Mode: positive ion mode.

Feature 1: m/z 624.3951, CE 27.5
top [above 50% of base peak]	69.0335 [C4H5O+], 81.0334 [C5H5O+], 85.0283 [C4H5O2+], 127.0388 [C6H7O3+], 391.2830, 409.2935
high [15-50%]	55.0182 [C3H3O+], 55.0545 [C4H7+], 57.0338 [C3H5O+], 57.0701 [C4H9+], 67.0542 [C5H7+], 69.0699 [C5H9+], 79.0542 [C6H7+], 81.0697 [C6H9+], 83.0855 [C6H11+], 93.0696 [C7H9+], 95.0854 [C7H11+], 97.0282 [C5H5O2+], 99.0439 [C5H7O2+], 105.0700 [C8H9+], 107.0855 [C8H11+], 109.0281 [C6H5O2+], 109.1009 [C8H13+], 121.1010 [C9H13+], 135.1166 [C10H15+], 145.0492 [C6H9O4+], 373.2720, 427.3047 [C24H43O6+ (loss of C6H15NO6)]
mid [4-15%]	61.0284 [C2H5O2+], 71.0853 [C5H11+], 73.0282 [C3H5O2+], 91.0539 [C7H7+], 97.1008 [C7H13+], 119.0848 [C9H11+], 265.2521 [C18H33O+], 323.2562
Best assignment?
Tentatively CCCCCCCCC=CCCCCCCCC(=O)OCC1OC(OC2OC(CO)C(O)C(O)C2O)C(O)C(O)C1O or a related isomer (C30H54O12, [M+NH4]+). (p = 0.50).

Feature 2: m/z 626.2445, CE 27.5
top [above 50% of base peak]	85.0283 [C4H5O2+], 219.1012 [C13H15O3+], 237.1116 [C13H17O4+]
high [15-50%]	69.0335 [C4H5O+], 81.0334 [C5H5O+], 87.0075 [C3H3O3+], 97.0282 [C5H5O2+], 99.0437 [C5H7O2+], 109.0283 [C6H5O2+], 127.0388 [C6H7O3+], 129.0695 [C10H9+], 131.0853 [C10H11+], 137.0596 [C8H9O2+], 144.0568 [C10H8O+•], 157.0645 [C11H9O+], 159.0802 [C11H11O+], 162.0545 [C9H8NO2+], 167.0700 [C9H11O3+], 175.0753 [C11H11O2+], 187.0750 [C12H11O2+], 189.0908 [C12H13O2+]
mid [4-15%]	53.0389 [C4H5+], 55.0181 [C3H3O+], 91.0540 [C7H7+], 105.0183 [C3H5O4+], 115.0542 [C9H7+], 131.0487 [C9H7O+], 141.0697 [C11H9+], 145.0283 [C9H5O2+], 145.0495 [C6H9O4+], 145.0649 [C10H9O+], 147.0437 [C9H7O2+], 159.0287 [C6H7O5+], 177.0537 [C10H9O3+], 205.0856 [C12H13O3+], 207.1017 [C12H15O3+]
What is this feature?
Ion formula probably C29H40NO14+. (p = 0.88).

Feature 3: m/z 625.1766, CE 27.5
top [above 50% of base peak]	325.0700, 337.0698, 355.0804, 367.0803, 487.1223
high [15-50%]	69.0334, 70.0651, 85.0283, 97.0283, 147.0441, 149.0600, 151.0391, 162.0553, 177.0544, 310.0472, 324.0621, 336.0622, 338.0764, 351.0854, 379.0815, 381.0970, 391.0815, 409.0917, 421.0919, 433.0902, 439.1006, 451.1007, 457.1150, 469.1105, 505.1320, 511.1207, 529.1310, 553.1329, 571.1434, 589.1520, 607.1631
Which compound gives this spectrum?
Neutral losses: 3 H2O to 571.1434. Fragments with one fitting formula: 97.0283 C5H5O2+, 85.0283 C4H5O2+, 70.0651 C4H8N+, 69.0334 C4H5O+. Tentative formulas, best first: C29H29N4O12+, score 0.12. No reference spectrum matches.

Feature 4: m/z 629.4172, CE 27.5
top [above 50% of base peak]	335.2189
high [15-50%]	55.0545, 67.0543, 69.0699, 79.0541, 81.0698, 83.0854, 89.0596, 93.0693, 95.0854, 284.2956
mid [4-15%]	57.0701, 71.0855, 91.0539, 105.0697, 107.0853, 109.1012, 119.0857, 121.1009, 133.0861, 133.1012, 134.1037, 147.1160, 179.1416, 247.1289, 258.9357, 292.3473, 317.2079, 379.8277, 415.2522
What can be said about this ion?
Fragments with one fitting formula: 133.1012 C10H13+, 133.0861 C6H13O3+, 121.1009 C9H13+, 119.0857 C9H11+, 109.1012 C8H13+, 107.0853 C8H11+, 105.0697 C8H9+, 95.0854 C7H11+, 93.0693 C7H9+, 91.0539 C7H7+, 89.0596 C4H9O2+, 83.0854 C6H11+, 81.0698 C6H9+, 79.0541 C6H7+, 71.0855 C5H11+, 69.0699 C5H9+, 67.0543 C5H7+, 57.0701 C4H9+, 55.0545 C4H7+. No formula scored well. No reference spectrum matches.

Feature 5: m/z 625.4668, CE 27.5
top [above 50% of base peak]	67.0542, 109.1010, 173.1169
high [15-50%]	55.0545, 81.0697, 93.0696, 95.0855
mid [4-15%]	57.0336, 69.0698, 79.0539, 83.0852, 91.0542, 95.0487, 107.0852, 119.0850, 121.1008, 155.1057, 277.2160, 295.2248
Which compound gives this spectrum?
Tentative formulas, best first: C36H65O8+, score 0.82. If right, neutral C36H64O8, [M+H]+. Assuming C36H65O8+: assigned ions: 277.2160 C18H29O2+, 173.1169 C9H17O3+, 155.1057 C9H15O2+, 121.1008 C9H13+, 119.0850 C9H11+, 109.1010 C8H13+, 107.0852 C8H11+, 95.0855 C7H11+, 95.0487 C6H7O+, 93.0696 C7H9+, 91.0542 C7H7+, 83.0852 C6H11+, 81.0697 C6H9+, 79.0539 C6H7+, 69.0698 C5H9+, 67.0542 C5H7+, 57.0336 C3H5O+, 55.0545 C4H7+. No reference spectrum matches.

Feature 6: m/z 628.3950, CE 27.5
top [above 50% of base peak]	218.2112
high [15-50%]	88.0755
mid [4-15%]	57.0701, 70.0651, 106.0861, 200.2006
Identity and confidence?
Fragments with one fitting formula: 106.0861 C4H12NO2+, 88.0755 C4H10NO+, 70.0651 C4H8N+, 57.0701 C4H9+. Tentative formulas, best first: C35H54N3O7+, score 0.39. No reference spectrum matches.

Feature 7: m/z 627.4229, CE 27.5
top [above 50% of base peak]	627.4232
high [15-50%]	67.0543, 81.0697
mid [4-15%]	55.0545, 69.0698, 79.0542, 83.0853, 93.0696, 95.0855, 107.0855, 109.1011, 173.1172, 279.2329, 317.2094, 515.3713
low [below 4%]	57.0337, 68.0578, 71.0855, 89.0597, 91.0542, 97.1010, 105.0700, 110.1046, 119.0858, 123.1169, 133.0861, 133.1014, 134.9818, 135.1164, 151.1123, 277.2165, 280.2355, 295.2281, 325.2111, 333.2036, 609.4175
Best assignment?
Fragments with one fitting formula: 173.1172 C9H17O3+, 135.1164 C10H15+, 133.0861 C6H13O3+, 123.1169 C9H15+, 119.0858 C9H11+, 109.1011 C8H13+, 107.0855 C8H11+, 97.1010 C7H13+, 95.0855 C7H11+, 93.0696 C7H9+, 91.0542 C7H7+, 89.0597 C4H9O2+, 83.0853 C6H11+, 81.0697 C6H9+, 79.0542 C6H7+, 71.0855 C5H11+, 69.0698 C5H9+, 67.0543 C5H7+, 57.0337 C3H5O+, 55.0545 C4H7+. No formula scored well. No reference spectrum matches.

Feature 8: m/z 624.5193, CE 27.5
top [above 50% of base peak]	312.3254 [C20H42NO+]
high [15-50%]	313.3288
mid [4-15%]	55.0544 [C4H7+], 57.0702 [C4H9+], 67.0543 [C5H7+], 71.0854 [C5H11+], 72.0444 [C3H6NO+], 81.0699 [C6H9+], 93.0697 [C7H9+], 95.0854 [C7H11+], 102.0910 [C5H12NO+], 109.1012 [C8H13+], 116.1067 [C6H14NO+], 173.1168 [C9H17O3+]
What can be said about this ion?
Ion formula probably C37H70NO6+. (p = 0.56).

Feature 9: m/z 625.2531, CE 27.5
top [above 50% of base peak]	121.0646 [C8H9O+], 308.0671 [C18H12O5+•], 325.1068 [C19H17O5+], 351.0860 [C20H15O6+]
high [15-50%]	91.0541 [C7H7+], 93.0700 [C7H9+], 103.0541 [C8H7+], 119.0489 [C8H7O+], 137.0596 [C8H9O2+], 145.0284 [C9H5O2+], 175.0387 [C10H7O3+], 177.0550 [C10H9O3+], 201.0540 [C12H9O3+], 205.0646 [C15H9O+], 265.0497 [C16H9O4+], 265.0834, 292.0721 [C18H12O4+•], 293.0801 [C18H13O4+], 307.0964 [C19H15O4+], 323.0920 [C19H15O5+], 462.1909 [C27H28NO6+ (loss of C9H9NO2)], 488.1697 [C28H26NO7+ (loss of C8H11NO)]
mid [4-15%]	67.0542 [C5H7+], 95.0488 [C6H7O+], 133.0281 [C8H5O2+], 147.0438 [C9H7O2+], 149.0595 [C9H9O2+], 150.0674, 233.0594 [C16H9O2+], 235.0742 [C16H11O2+], 237.0906 [C16H13O2+], 250.0615 [C16H10O3+•], 263.0699 [C17H11O3+], 264.0778, 293.0443 [C17H9O5+], 625.2492 [C36H37N2O8+ (precursor)]
Which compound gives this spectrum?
[M+H]+ of C36H36N2O8; best candidate, uncertain: Grossamide or its isomer, COc1cc(C2Oc3c(OC)cc(C=CC(=O)NCCc4ccc(O)cc4)cc3C2C(=O)NCCc2ccc(O)cc2)ccc1O. (p = 0.51).
Possible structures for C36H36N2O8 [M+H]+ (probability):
  0.51 Grossamide or its isomer, COc1cc(C2Oc3c(OC)cc(C=CC(=O)NCCc4ccc(O)cc4)cc3C2C(=O)NCCc2ccc(O)cc2)ccc1O
  0.03 COc1cc(C=C(C(=O)NCCc2ccc(O)cc2)C(=Cc2ccc(O)c(OC)c2)C(=O)NCCc2ccc(O)cc2)ccc1O
  0.46 something else

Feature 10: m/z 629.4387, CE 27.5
top [above 50% of base peak]	629.4375 [C36H62NaO7+ (precursor)]
mid [4-15%]	221.1143 [C11H18NaO3+], 247.1303 [C13H20NaO3+], 317.2099 [C20H29O3+], 335.2181 [C18H32NaO4+]
low [below 4%]	56.0056, 67.0544 [C5H7+], 97.8844, 103.1180, 131.1613, 134.9857, 137.0099, 175.1218, 241.9361, 263.1259 [C13H20NaO4+], 305.9165, 318.2180, 333.2038 [C18H30NaO4+], 334.2118, 626.2542
Annotation?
Ion formula probably C36H62NaO7+. (p = 0.55).

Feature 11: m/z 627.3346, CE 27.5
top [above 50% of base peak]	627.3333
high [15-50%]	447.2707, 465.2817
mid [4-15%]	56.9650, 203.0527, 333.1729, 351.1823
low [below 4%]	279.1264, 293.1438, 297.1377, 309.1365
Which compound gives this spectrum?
Neutral losses: C6H10O5 to 465.2817, C6H12O6 to 447.2707. No formula scored well. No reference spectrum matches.

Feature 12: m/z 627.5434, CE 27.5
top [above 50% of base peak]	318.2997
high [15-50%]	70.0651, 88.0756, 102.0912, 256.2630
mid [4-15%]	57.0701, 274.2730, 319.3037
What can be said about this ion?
Fragments with one fitting formula: 102.0912 C5H12NO+, 88.0756 C4H10NO+, 70.0651 C4H8N+, 57.0701 C4H9+. Tentative formulas, best first: C40H71N2O3+, score 0.13. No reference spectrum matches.

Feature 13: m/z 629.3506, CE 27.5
top [above 50% of base peak]	629.3498 [C30H54NaO12+ (precursor)]
mid [4-15%]	203.0526 [C6H12NaO6+], 449.2861 [C24H42NaO6+ (loss of C6H12O6)], 467.2976 [C24H44NaO7+ (loss of C6H10O5)]
low [below 4%]	77.8797, 81.0698 [C6H9+], 95.8624, 280.3355, 411.4785, 557.9095
What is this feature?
Ion C30H54NaO12+, likely [M+Na]+ of C30H54O12; structure open. (p = 0.78).
Possible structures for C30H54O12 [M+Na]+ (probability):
  0.13 CCCCCCCCC=CCCCCCCCC(=O)OCC1OC(CO)(OC2OC(CO)C(O)C(O)C2O)C(O)C1O
  0.09 CCCCCCCCC=CCCCCCCCC(=O)OCC1OC(OC2(CO)OC(CO)C(O)C2O)C(O)C(O)C1O
  0.06 CCCCCCCCC=CCCCCCCCC(=O)OCC1OC(OC2OC(CO)C(O)C(O)C2O)C(O)C(O)C1O
  0.06 CCCCCCCCC=CCCCCCCCC(=O)OCC1(OC2OC(CO)C(O)C(O)C2O)OC(CO)C(O)C1O
  0.66 something else

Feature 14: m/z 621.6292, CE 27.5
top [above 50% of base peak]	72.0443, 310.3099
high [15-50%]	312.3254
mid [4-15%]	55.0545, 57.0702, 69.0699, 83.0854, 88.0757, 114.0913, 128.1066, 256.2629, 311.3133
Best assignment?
Tentative formulas, best first: C40H81N2O2+, score 0.67. If right, neutral C40H80N2O2, [M+H]+. Assuming C40H81N2O2+: assigned ions: 312.3254 C20H42NO+, 310.3099 C20H40NO+, 256.2629 C16H34NO+, 128.1066 C7H14NO+, 114.0913 C6H12NO+, 88.0757 C4H10NO+, 83.0854 C6H11+, 72.0443 C3H6NO+, 69.0699 C5H9+, 57.0702 C4H9+, 55.0545 C4H7+. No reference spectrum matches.

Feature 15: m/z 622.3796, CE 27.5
top [above 50% of base peak]	67.0542 [C5H7+], 81.0697 [C6H9+], 95.0853 [C7H11+], 97.0282 [C5H5O2+]
high [15-50%]	55.0546 [C4H7+], 69.0334 [C4H5O+], 69.0698 [C5H9+], 79.0540 [C6H7+], 83.0854 [C6H11+], 85.0282 [C4H5O2+], 93.0697 [C7H9+], 99.0439 [C5H7O2+], 109.1010 [C8H13+], 127.0386 [C6H7O3+], 145.0498 [C6H9O4+], 263.2364 [C18H31O+], 425.2887 [C24H41O6+ (loss of C6H15NO6)]
mid [4-15%]	53.0388 [C4H5+], 55.0181 [C3H3O+], 57.0337 [C3H5O+], 71.0491 [C4H7O+], 81.0334 [C5H5O+], 91.0541 [C7H7+], 97.1010 [C7H13+], 105.0697 [C8H9+], 107.0854 [C8H11+], 109.0283 [C6H5O2+], 119.0852 [C9H11+], 121.1009 [C9H13+], 123.1163 [C9H15+], 133.1009 [C10H13+], 135.1167 [C10H15+], 149.1319 [C11H17+], 161.1322 [C12H17+], 175.1480 [C13H19+], 245.2255 [C18H29+]
What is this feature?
Tentatively CCCCCC=CCC=CCCCCCCCC(=O)OCC1OC(OC2OC(CO)C(O)C(O)C2O)C(O)C(O)C1O or a related isomer (C30H52O12, [M+NH4]+). (p = 0.52).
Possible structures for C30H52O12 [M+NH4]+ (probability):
  0.06 CCCCCC=CCC=CCCCCCCCC(=O)OCC1(OC2OC(CO)C(O)C(O)C2O)OC(CO)C(O)C1O
  0.06 CCCCCC=CCC=CCCCCCCCC(=O)OCC1OC(OC2(CO)OC(CO)C(O)C2O)C(O)C(O)C1O
  0.03 CCCCCC=CCC=CCCCCCCCC(=O)OCC1OC(CO)(OC2OC(CO)C(O)C(O)C2O)C(O)C1O
  0.03 CCCCCC=CCC=CCCCCCCCC(=O)OCC1OC(OC2OC(CO)C(O)C(O)C2O)C(O)C(O)C1O
  0.82 something else

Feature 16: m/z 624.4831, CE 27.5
top [above 50% of base peak]	67.0543 [C5H7+], 79.0540 [C6H7+], 81.0698 [C6H9+], 93.0697 [C7H9+], 95.0853 [C7H11+], 277.2155 [C18H29O2+], 295.2262 [C18H31O3+]
high [15-50%]	55.0545 [C4H7+], 69.0697 [C5H9+], 71.0854 [C5H11+], 81.0334 [C5H5O+], 83.0853 [C6H11+], 91.0540 [C7H7+], 95.0490 [C6H7O+], 97.1011 [C7H13+], 99.0799 [C6H11O+], 105.0697 [C8H9+], 107.0853 [C8H11+], 109.1012 [C8H13+], 119.0854 [C9H11+], 121.1010 [C9H13+], 133.1011 [C10H13+], 137.0956 [C9H13O+], 151.1116 [C10H15O+], 293.2113 [C18H29O3+], 309.2039
mid [4-15%]	55.0181 [C3H3O+], 57.0700 [C4H9+], 69.0335 [C4H5O+], 83.0490 [C5H7O+], 92.1095, 125.0956 [C8H13O+], 131.0852 [C10H11+], 135.1166 [C10H15+], 139.1113 [C9H15O+], 291.1928
What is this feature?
Ion C36H66NO7+, likely [M+NH4]+ of C36H62O7; structure open. (p = 0.80).
Possible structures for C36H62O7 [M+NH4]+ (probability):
  0.08 CCCCCC1OC1CC1OC1CCCCCCCC(=O)OC(=O)CCCCCCCC1OC1CC1OC1CCCCC (in silico)
  0.03 CCCCCC1OC1CC=CCCCCCCCC(=O)OOOC(=O)CCCCCCCC=CCC1OC1CCCCC (in silico)
  0.89 something else

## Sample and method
Source given for the study: Zea mays
Acquired on: Q Exactive
Study: Reference metabolome of Zea mays, several tissues, redundant spectra removed
